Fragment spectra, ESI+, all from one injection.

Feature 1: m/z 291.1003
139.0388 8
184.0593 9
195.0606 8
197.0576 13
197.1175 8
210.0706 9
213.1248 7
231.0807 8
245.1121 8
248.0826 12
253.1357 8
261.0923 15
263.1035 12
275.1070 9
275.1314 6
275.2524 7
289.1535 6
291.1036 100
Losses from the precursor: CO to 263.1035, C2H4O2 to 231.0807. Retention 3.0 min.

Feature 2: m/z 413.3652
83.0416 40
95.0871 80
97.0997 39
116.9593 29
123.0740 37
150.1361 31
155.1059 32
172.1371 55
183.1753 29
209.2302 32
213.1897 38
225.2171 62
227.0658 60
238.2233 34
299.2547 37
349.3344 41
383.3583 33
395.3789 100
Low-mass fragments fit 97.0997 C7H13+. Retention 9.1 min.

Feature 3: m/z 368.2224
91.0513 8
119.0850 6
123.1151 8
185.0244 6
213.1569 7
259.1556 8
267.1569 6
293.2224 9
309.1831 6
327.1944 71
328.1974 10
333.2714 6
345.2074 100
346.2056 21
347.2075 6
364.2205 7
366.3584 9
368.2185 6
Ion formula probably C18H35NNaO3S+. This ion alone may not settle the call. Much of the strong signal is not assigned to this ion. Retention 5.9 min.

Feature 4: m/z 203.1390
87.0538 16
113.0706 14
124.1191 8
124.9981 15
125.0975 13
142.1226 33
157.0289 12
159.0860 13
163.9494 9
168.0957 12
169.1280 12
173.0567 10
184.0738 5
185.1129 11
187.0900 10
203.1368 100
Main product ions: 142.1226 C8H16NO+, 113.0706 C5H9N2O+, 87.0538 C3H7N2O+. Ion formula probably C9H19N2O3+. Retention 2.3 min.

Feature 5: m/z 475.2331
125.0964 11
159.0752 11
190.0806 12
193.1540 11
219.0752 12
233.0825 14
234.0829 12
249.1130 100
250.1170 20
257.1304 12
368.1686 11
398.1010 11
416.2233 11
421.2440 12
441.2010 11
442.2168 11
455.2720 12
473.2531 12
Low-mass fragments fit 125.0964 C8H13O+. Retention 3.7 min.

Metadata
Source: Homo sapiens
MS platform: maXis
Preparation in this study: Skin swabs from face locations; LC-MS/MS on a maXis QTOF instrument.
Run details: material: facial skin swab; time: day 1, 24 hours after first use; treatment: Colgate facial cleanser
Project: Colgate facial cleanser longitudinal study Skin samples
